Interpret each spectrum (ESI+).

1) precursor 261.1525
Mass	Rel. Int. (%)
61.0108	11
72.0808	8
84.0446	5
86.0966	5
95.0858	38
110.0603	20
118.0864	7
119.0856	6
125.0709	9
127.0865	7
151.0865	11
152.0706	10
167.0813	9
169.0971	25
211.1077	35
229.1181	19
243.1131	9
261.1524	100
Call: By mass alone: 118.0864 C5H12NO2+, 95.0858 C7H11+, 72.0808 C4H10N+. No confident formula. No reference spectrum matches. Eluted at 2.2 min.

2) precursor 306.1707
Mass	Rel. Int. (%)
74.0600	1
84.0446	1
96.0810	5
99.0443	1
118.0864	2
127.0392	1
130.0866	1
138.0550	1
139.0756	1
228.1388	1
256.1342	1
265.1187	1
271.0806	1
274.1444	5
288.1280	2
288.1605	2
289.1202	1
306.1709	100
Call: Tentative composition C17H24NO4+. Estimated probability 0.88. Eluted at 2.3 min.
Peak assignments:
74.0600 = C3H8NO+
84.0446 = C4H6NO+
96.0810 = C6H10N+
99.0443 = C5H7O2+
118.0864 = C5H12NO2+ (loss of C12H12O2)
127.0392 = C6H7O3+ (loss of C11H17NO)
130.0866 = C6H12NO2+ (loss of C11H12O2)
138.0550 = C7H8NO2+ (loss of C10H16O2)
139.0756 = C8H11O2+ (loss of C9H13NO2)
228.1388 = C15H18NO+ (loss of C2H6O3)
256.1342 = C16H18NO2+ (loss of CH6O2)
274.1444 = C16H20NO3+ (loss of CH4O)
288.1605 = C17H22NO3+ (loss of H2O)
306.1709 = C17H24NO4+ (precursor)

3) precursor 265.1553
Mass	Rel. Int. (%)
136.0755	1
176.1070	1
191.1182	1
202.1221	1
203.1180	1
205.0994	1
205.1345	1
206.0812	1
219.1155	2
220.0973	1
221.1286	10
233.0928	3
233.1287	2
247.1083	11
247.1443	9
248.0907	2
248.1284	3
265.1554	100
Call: The ion is C14H21N2O3+. Estimated probability 0.99. Eluted at 2.3 min.
Peak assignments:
136.0755 = C8H10NO+ (loss of C6H11NO2)
176.1070 = C11H14NO+ (loss of C3H7NO2)
191.1182 = C11H15N2O+ (loss of C3H6O2)
202.1221 = C13H16NO+ (loss of CH5NO2)
203.1180 = C12H15N2O+ (loss of C2H6O2)
205.1345 = C12H17N2O+ (loss of C2H4O2)
206.0812 = C11H12NO3+ (loss of C3H9N)
220.0973 = C12H14NO3+ (loss of C2H7N)
221.1286 = C12H17N2O2+ (loss of C2H4O)
233.1287 = C13H17N2O2+ (loss of CH4O)
247.1443 = C14H19N2O2+ (loss of H2O)
248.1284 = C14H18NO3+ (loss of NH3)
265.1554 = C14H21N2O3+ (precursor)

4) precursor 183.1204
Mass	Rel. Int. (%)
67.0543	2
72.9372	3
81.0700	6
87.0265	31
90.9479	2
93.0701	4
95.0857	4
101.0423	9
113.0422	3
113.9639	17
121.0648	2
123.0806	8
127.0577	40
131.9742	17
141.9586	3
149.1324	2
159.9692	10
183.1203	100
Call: Tentative composition C11H19S+. Estimated probability 0.76. Eluted at 2.4 min.
Peak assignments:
67.0543 = C5H7+ (loss of C6H12S)
81.0700 = C6H9+ (loss of C5H10S)
87.0265 = C4H7S+ (loss of C7H12)
93.0701 = C7H9+ (loss of C4H10S)
95.0857 = C7H11+ (loss of C4H8S)
101.0423 = C5H9S+ (loss of C6H10)
113.0422 = C6H9S+ (loss of C5H10)
127.0577 = C7H11S+ (loss of C4H8)
149.1324 = C11H17+ (loss of H2S)
183.1203 = C11H19S+ (precursor)

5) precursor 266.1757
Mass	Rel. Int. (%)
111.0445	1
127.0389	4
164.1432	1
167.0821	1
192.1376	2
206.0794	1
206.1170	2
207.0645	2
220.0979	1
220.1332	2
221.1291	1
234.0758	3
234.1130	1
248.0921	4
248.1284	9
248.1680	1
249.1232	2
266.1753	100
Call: Tentative composition C15H24NO3+. Eluted at 2.4 min.

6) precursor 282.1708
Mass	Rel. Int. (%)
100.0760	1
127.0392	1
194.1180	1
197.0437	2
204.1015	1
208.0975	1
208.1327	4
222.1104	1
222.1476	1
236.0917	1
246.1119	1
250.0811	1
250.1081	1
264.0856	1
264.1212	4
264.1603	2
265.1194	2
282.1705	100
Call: Likely formula C15H23NO4 ([M+H]+, ion C15H24NO4+). Estimated probability 0.81. Eluted at 2.4 min.
Peak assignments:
100.0760 = C5H10NO+ (loss of C10H14O3)
127.0392 = C6H7O3+ (loss of C9H17NO)
194.1180 = C11H16NO2+ (loss of C4H8O2)
204.1015 = C12H14NO2+ (loss of C3H10O2)
208.0975 = C11H14NO3+ (loss of C4H10O)
208.1327 = C12H18NO2+ (loss of C3H6O2)
264.1603 = C15H22NO3+ (loss of H2O)
282.1705 = C15H24NO4+ (precursor)

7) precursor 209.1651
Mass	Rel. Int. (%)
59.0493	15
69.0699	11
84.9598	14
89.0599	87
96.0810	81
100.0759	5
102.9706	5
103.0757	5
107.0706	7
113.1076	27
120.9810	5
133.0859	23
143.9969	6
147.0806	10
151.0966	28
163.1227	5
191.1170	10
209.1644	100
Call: Tentative composition C12H21N2O+. Eluted at 2.4 min.

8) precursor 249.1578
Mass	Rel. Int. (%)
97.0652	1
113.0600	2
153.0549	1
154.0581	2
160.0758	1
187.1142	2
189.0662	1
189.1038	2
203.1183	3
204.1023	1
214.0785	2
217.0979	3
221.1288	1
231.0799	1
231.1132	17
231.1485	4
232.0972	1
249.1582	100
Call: The ion is C12H22N2NaO2+. Another ion of the same compound would help confirm this. Eluted at 2.5 min.

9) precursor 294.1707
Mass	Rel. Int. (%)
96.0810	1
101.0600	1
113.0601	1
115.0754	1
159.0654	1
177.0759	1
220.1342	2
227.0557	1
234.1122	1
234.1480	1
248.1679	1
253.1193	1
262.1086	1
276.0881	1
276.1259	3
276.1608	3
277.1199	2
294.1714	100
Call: The ion is C16H24NO4+. Eluted at 2.5 min.

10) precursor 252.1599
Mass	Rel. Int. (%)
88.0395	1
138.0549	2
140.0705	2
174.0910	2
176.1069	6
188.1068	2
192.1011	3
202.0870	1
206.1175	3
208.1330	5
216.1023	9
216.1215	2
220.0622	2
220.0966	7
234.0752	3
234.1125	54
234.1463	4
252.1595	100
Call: Tentative composition C14H22NO3+. Eluted at 2.6 min.

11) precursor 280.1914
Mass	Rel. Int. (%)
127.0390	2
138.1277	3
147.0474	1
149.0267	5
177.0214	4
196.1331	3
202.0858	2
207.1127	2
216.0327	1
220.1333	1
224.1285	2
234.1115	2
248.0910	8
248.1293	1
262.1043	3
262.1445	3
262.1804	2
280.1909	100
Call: Tentative composition C16H26NO3+. This spectrum alone may not be enough to confirm it. Eluted at 2.6 min.

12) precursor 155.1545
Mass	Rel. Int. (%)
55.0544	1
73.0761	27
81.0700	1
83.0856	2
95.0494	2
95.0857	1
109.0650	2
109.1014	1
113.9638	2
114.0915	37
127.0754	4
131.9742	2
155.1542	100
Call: The ion is C9H19N2+. Eluted at 2.6 min.

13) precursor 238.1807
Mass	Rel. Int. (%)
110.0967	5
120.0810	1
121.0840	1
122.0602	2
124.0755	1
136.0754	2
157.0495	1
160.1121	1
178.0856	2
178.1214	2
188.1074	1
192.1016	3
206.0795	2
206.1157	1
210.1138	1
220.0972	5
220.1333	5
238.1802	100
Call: Tentative composition C14H24NO2+. This spectrum alone may not be enough to confirm it. Eluted at 2.7 min.

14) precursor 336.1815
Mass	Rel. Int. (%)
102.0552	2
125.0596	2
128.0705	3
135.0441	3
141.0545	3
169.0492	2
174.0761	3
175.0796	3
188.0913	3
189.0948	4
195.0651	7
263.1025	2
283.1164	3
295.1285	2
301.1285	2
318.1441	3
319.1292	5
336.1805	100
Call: Tentative composition C18H26NO5+. Estimated probability 0.59. Eluted at 2.7 min.
Peak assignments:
102.0552 = C4H8NO2+
125.0596 = C7H9O2+
128.0705 = C6H10NO2+
135.0441 = C8H7O2+
141.0545 = C7H9O3+ (loss of C11H17NO2)
169.0492 = C8H9O4+ (loss of C10H17NO)
174.0761 = C7H12NO4+ (loss of C11H14O)
188.0913 = C8H14NO4+ (loss of C10H12O)
195.0651 = C10H11O4+ (loss of C8H15NO)
336.1805 = C18H26NO5+ (precursor)

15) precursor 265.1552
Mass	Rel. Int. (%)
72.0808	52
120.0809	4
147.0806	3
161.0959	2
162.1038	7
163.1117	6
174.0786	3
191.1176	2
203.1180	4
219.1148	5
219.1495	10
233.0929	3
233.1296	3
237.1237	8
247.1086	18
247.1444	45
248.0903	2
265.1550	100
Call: Likely formula C14H20N2O3 ([M+H]+, ion C14H21N2O3+). Likely class: Carboxylic acids and derivatives. Estimated probability 0.88. Eluted at 2.7 min.
Peak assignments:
72.0808 = C4H10N+ (loss of C10H11NO3)
120.0809 = C8H10N+ (loss of C6H11NO3)
147.0806 = C10H11O+ (loss of C4H10N2O2)
162.1038 = C11H14O+•
163.1117 = C11H15O+ (loss of C3H6N2O2)
203.1180 = C12H15N2O+ (loss of C2H6O2)
219.1495 = C13H19N2O+ (loss of CH2O2)
237.1237 = C12H17N2O3+ (loss of C2H4)
247.1444 = C14H19N2O2+ (loss of H2O)
265.1550 = C14H21N2O3+ (precursor)

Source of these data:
Listed for the study as a whole: environmental samples, Synechococcus
Mass spectrometer: Q Exactive
Method: positive mode, Q Exactive, MS2 DDA
Material: marine DOM extract with 15 ug/mL algae extract added
Study: DOM LCMS Interlab Ring Trial - Lab 2
Accession: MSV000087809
